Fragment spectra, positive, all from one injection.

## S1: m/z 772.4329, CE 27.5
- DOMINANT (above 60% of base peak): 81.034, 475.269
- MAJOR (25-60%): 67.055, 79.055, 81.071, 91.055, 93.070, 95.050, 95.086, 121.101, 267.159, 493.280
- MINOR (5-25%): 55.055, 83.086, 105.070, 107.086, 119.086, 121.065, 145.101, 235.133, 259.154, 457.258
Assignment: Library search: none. No formula scored well. Fragments with one fitting formula: 145.101 C11H13+, 121.101 C9H13+, 121.065 C8H9O+, 119.086 C9H11+, 107.086 C8H11+, 105.070 C8H9+, 95.086 C7H11+, 95.050 C6H7O+, 93.070 C7H9+, 91.055 C7H7+. Commonly read as 91.055 (benzyl or tropylium), though other structures fit.

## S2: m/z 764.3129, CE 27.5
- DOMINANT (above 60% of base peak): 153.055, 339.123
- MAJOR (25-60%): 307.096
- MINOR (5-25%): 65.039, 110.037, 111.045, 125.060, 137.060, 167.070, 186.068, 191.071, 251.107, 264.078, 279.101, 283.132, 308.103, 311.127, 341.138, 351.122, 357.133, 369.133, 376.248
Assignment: Tentatively COc1cc(C(O)C(CO)Oc2c(OC)cc(C3Oc4c(OC)cc(C=CCO)cc4C3COC3OC(CO)C(O)C(O)C3O)cc2OC)ccc1O or a related isomer (C37H46O16, [M+NH4]+).
Peaks: 65.039: C5H5+; 110.037: C6H6O2+•; 111.045: C6H7O2+; 125.060: C7H9O2+; 137.060: C8H9O2+; 153.055: C8H9O3+; 167.070: C9H11O3+; 186.068: C12H10O2+•; 191.071: C11H11O3+; 251.107: C17H15O2+; 264.078: C17H12O3+•; 279.101: C18H15O3+; 283.132: C18H19O3+; 307.096: C19H15O4+; 308.103: C19H16O4+•; 311.127: C19H19O4+; 339.123: C20H19O5+; 341.138: C20H21O5+; 351.122: C21H19O5+; 357.133: C20H21O6+; 369.133: C21H21O6+; 376.248: C22H34NO4+

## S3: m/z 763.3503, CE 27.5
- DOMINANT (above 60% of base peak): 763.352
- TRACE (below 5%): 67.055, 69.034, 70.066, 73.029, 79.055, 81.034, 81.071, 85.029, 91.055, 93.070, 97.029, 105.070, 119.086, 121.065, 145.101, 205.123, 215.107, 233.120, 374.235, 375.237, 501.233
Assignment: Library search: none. No formula scored well. Fragments with one fitting formula: 145.101 C11H13+, 121.065 C8H9O+, 119.086 C9H11+, 105.070 C8H9+, 97.029 C5H5O2+, 93.070 C7H9+, 91.055 C7H7+, 85.029 C4H5O2+. Commonly read as 91.055 (benzyl or tropylium), though other structures fit.

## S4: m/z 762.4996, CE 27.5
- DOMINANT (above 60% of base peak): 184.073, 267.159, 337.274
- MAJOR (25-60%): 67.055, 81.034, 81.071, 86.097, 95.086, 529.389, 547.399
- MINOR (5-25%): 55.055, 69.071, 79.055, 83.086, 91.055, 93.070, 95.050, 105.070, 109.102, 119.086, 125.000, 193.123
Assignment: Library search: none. No formula scored well. Fragments with one fitting formula: 119.086 C9H11+, 109.102 C8H13+, 105.070 C8H9+, 95.086 C7H11+, 95.050 C6H7O+, 93.070 C7H9+, 91.055 C7H7+. Commonly read as 91.055 (benzyl or tropylium), though other structures fit.

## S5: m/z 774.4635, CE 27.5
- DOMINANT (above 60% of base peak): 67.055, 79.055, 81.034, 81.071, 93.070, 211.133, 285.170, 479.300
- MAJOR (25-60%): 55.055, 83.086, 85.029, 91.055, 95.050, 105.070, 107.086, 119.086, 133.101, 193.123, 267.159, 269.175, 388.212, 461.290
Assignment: Tentative composition C39H68NO14+.
Peaks: 55.055: C4H7+; 67.055: C5H7+; 79.055: C6H7+; 81.034: C5H5O+; 81.071: C6H9+; 83.086: C6H11+; 85.029: C4H5O2+; 91.055: C7H7+; 93.070: C7H9+; 95.050: C6H7O+; 105.070: C8H9+; 107.086: C8H11+; 119.086: C9H11+; 133.101: C10H13+; 193.123: C12H17O2+; 211.133: C12H19O3+; 267.159: C15H23O4+; 269.175: C15H25O4+; 285.170: C15H25O5+; 388.212: C22H30NO5+; 461.290: C27H41O6+; 479.300: C27H43O7+

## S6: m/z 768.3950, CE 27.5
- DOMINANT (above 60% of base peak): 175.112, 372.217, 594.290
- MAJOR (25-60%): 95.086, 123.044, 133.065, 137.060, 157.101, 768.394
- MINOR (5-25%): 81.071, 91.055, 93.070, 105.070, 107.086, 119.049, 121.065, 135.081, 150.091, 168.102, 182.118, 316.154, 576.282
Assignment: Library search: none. No formula scored well. Fragments with one fitting formula: 157.101 C12H13+, 150.091 C9H12NO+, 135.081 C9H11O+, 123.044 C7H7O2+, 121.065 C8H9O+, 107.086 C8H11+, 105.070 C8H9+, 95.086 C7H11+, 93.070 C7H9+, 91.055 C7H7+, 81.071 C6H9+. Commonly read as 91.055 (benzyl or tropylium), though other structures fit.

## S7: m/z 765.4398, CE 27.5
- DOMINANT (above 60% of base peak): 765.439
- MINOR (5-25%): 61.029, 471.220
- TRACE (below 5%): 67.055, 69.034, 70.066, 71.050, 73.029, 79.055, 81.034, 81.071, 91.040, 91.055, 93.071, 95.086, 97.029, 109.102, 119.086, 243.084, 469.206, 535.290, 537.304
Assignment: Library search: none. No formula scored well. Fragments with one fitting formula: 119.086 C9H11+, 109.102 C8H13+, 95.086 C7H11+, 93.071 C7H9+, 91.055 C7H7+, 91.040 C3H7O3+, 79.055 C6H7+, 71.050 C4H7O+. Commonly read as 91.055 (benzyl or tropylium), though other structures fit.

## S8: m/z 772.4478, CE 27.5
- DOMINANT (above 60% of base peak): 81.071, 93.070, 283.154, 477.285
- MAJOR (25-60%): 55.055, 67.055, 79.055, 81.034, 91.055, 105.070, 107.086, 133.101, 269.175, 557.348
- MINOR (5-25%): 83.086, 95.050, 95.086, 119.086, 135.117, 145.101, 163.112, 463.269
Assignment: Ion C39H66NO14+, likely [M+NH4]+ of C39H62O14; structure open.
Peaks: 55.055: C4H7+; 67.055: C5H7+; 79.055: C6H7+; 81.034: C5H5O+; 81.071: C6H9+; 83.086: C6H11+; 91.055: C7H7+; 93.070: C7H9+; 95.050: C6H7O+; 95.086: C7H11+; 105.070: C8H9+; 107.086: C8H11+; 119.086: C9H11+; 133.101: C10H13+; 135.117: C10H15+; 145.101: C11H13+; 163.112: C11H15O+; 269.175: C15H25O4+; 283.154: C15H23O5+; 463.269: C26H39O7+; 477.285: C27H41O7+

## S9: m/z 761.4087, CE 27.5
- DOMINANT (above 60% of base peak): 761.408
- MINOR (5-25%): 535.288
- TRACE (below 5%): 57.034, 61.029, 67.055, 69.034, 73.029, 79.055, 81.034, 81.071, 85.029, 91.039, 91.055, 93.070, 95.086, 97.029, 105.070, 107.086, 119.086, 121.101, 243.084, 467.189
Assignment: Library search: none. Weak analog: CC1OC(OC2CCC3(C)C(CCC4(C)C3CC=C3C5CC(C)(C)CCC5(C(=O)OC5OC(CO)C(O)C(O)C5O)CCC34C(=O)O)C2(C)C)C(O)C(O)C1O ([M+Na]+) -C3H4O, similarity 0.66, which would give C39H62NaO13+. No formula scored well. Fragments with one fitting formula: 121.101 C9H13+, 119.086 C9H11+, 107.086 C8H11+, 105.070 C8H9+, 97.029 C5H5O2+, 95.086 C7H11+, 93.070 C7H9+, 91.055 C7H7+, 91.039 C3H7O3+. Commonly read as 91.055 (benzyl or tropylium), though other structures fit.

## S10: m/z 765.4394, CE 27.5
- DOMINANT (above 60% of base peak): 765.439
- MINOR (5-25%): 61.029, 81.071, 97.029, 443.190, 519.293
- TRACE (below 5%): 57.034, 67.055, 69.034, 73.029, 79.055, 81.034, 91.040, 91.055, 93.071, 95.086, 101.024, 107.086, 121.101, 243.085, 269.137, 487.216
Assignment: Ion C39H66NaO13+, likely [M+Na]+ of C39H66O13; structure open.
Peaks: 57.034: C3H5O+; 61.029: C2H5O2+; 67.055: C5H7+; 69.034: C4H5O+; 73.029: C3H5O2+; 79.055: C6H7+; 81.034: C5H5O+; 81.071: C6H9+; 91.040: C3H7O3+; 91.055: C7H7+; 93.071: C7H9+; 95.086: C7H11+; 97.029: C5H5O2+; 101.024: C4H5O3+; 107.086: C8H11+; 121.101: C9H13+; 243.085: C9H16NaO6+; 269.137: C12H22NaO5+; 519.293: C27H44NaO8+; 765.439: C39H66NaO13+ (precursor)

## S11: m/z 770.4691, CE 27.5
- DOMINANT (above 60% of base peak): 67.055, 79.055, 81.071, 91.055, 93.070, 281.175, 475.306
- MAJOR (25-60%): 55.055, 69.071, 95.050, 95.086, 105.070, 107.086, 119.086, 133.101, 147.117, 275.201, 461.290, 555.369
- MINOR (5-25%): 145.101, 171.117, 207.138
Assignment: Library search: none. No formula scored well. Fragments with one fitting formula: 171.117 C13H15+, 147.117 C11H15+, 145.101 C11H13+, 133.101 C10H13+, 119.086 C9H11+, 107.086 C8H11+, 105.070 C8H9+, 95.086 C7H11+, 93.070 C7H9+, 91.055 C7H7+. Commonly read as 91.055 (benzyl or tropylium), though other structures fit.

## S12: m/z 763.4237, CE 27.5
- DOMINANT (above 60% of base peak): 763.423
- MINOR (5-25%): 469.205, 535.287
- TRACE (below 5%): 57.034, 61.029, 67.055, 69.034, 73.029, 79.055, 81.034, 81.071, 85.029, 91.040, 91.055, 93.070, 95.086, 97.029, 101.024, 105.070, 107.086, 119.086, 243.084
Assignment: Tentative composition C39H64NaO13+.
Peaks: 57.034: C3H5O+; 61.029: C2H5O2+; 67.055: C5H7+; 69.034: C4H5O+; 73.029: C3H5O2+; 79.055: C6H7+; 81.034: C5H5O+; 81.071: C6H9+; 85.029: C4H5O2+; 91.040: C3H7O3+; 91.055: C7H7+; 93.070: C7H9+; 95.086: C7H11+; 97.029: C5H5O2+; 101.024: C4H5O3+; 105.070: C8H9+; 107.086: C8H11+; 119.086: C9H11+; 243.084: C9H16NaO6+; 469.205: C21H34NaO10+; 535.287: C27H44NaO9+; 763.423: C39H64NaO13+ (precursor)

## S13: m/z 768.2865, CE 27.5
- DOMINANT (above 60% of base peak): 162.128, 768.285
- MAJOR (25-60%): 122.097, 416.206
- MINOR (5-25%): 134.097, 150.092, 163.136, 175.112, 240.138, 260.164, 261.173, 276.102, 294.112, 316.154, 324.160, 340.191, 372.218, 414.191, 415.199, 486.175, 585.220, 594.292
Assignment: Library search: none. No formula scored well. Fragments with one fitting formula: 162.128 C11H16N+, 150.092 C9H12NO+, 134.097 C9H12N+, 122.097 C8H12N+.

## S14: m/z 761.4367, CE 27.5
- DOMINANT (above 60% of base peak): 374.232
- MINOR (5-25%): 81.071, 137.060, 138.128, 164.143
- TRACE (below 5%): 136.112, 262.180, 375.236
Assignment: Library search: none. No formula scored well. Fragments with one fitting formula: 164.143 C11H18N+, 138.128 C9H16N+.

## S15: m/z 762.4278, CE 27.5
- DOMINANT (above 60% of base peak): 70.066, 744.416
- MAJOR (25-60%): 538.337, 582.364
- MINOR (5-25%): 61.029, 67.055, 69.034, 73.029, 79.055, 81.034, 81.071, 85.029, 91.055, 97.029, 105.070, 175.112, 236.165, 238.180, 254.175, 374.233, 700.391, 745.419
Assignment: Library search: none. No formula scored well. Precursor loses H2O to 744.416, C6H12O6 to 582.364. Fragments with one fitting formula: 105.070 C8H9+, 97.029 C5H5O2+, 91.055 C7H7+.

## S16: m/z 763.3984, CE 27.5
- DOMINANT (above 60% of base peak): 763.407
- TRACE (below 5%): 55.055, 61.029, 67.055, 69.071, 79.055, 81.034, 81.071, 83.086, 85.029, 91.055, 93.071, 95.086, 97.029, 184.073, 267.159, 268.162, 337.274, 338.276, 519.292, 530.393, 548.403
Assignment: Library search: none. No formula scored well. Fragments with one fitting formula: 97.029 C5H5O2+, 91.055 C7H7+. Commonly read as 91.055 (benzyl or tropylium), though other structures fit.

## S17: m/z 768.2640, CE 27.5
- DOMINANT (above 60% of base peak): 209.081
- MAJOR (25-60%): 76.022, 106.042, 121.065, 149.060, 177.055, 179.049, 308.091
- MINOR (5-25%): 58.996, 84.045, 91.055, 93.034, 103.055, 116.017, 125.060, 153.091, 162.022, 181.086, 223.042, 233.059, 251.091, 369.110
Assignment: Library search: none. No formula scored well. Fragments with one fitting formula: 153.091 C9H13O2+, 125.060 C7H9O2+, 121.065 C8H9O+, 103.055 C8H7+, 93.034 C6H5O+, 91.055 C7H7+, 84.045 C4H6NO+.

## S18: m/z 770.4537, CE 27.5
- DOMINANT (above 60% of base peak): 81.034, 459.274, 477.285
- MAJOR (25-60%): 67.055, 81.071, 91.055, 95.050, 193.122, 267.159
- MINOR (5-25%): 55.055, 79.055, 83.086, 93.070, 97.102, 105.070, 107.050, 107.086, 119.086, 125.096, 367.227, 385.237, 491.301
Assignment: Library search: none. No formula scored well. Fragments with one fitting formula: 125.096 C8H13O+, 119.086 C9H11+, 107.086 C8H11+, 107.050 C7H7O+, 105.070 C8H9+, 97.102 C7H13+, 95.050 C6H7O+, 93.070 C7H9+, 91.055 C7H7+. Commonly read as 91.055 (benzyl or tropylium), though other structures fit.

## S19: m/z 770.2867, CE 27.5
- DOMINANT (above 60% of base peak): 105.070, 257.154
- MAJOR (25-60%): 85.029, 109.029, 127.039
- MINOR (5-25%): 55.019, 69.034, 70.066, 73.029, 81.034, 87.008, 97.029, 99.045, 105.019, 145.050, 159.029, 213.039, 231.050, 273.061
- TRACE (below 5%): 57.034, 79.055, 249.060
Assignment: Tentative composition C35H48NO18+.
Peaks: 55.019: C3H3O+; 57.034: C3H5O+; 69.034: C4H5O+; 73.029: C3H5O2+; 81.034: C5H5O+; 85.029: C4H5O2+; 87.008: C3H3O3+; 97.029: C5H5O2+; 99.045: C5H7O2+; 105.019: C3H5O4+; 105.070: C8H9+; 109.029: C6H5O2+; 127.039: C6H7O3+; 145.050: C6H9O4+; 159.029: C6H7O5+; 213.039: C9H9O6+; 231.050: C9H11O7+; 249.060: C9H13O8+; 257.154: C17H21O2+; 273.061: C11H13O8+

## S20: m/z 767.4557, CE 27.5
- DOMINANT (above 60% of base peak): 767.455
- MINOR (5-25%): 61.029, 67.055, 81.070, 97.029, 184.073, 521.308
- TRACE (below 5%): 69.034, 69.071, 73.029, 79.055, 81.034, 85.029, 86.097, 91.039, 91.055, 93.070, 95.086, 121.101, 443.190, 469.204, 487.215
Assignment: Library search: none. No formula scored well. Fragments with one fitting formula: 121.101 C9H13+, 97.029 C5H5O2+, 95.086 C7H11+, 93.070 C7H9+, 91.039 C3H7O3+, 86.097 C5H12N+, 81.070 C6H9+, 79.055 C6H7+.

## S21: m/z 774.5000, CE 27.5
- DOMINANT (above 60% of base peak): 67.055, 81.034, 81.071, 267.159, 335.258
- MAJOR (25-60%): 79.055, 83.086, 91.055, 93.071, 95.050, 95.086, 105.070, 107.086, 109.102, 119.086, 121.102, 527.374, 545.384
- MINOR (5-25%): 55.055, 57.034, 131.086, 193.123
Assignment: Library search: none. No formula scored well. Fragments with one fitting formula: 131.086 C10H11+, 121.102 C9H13+, 119.086 C9H11+, 109.102 C8H13+, 107.086 C8H11+, 105.070 C8H9+, 95.086 C7H11+, 95.050 C6H7O+, 93.071 C7H9+, 91.055 C7H7+. Commonly read as 91.055 (benzyl or tropylium), though other structures fit.

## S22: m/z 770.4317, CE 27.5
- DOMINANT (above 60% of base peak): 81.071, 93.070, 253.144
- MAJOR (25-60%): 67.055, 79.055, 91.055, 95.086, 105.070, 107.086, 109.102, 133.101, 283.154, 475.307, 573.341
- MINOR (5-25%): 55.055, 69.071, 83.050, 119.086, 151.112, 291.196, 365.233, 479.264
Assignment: Ion C39H64NO14+, likely [M+NH4]+ of C39H60O14; structure open.
Peaks: 55.055: C4H7+; 67.055: C5H7+; 69.071: C5H9+; 79.055: C6H7+; 81.071: C6H9+; 83.050: C5H7O+; 91.055: C7H7+; 93.070: C7H9+; 95.086: C7H11+; 105.070: C8H9+; 107.086: C8H11+; 109.102: C8H13+; 119.086: C9H11+; 133.101: C10H13+; 151.112: C10H15O+; 253.144: C14H21O4+; 283.154: C15H23O5+; 291.196: C18H27O3+; 365.233: C21H33O5+; 475.307: C28H43O6+; 479.264: C26H39O8+; 573.341: C33H49O8+

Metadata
Species named by the depositors: Stemona japonica
Mass spectrometer: Q Exactive
Title: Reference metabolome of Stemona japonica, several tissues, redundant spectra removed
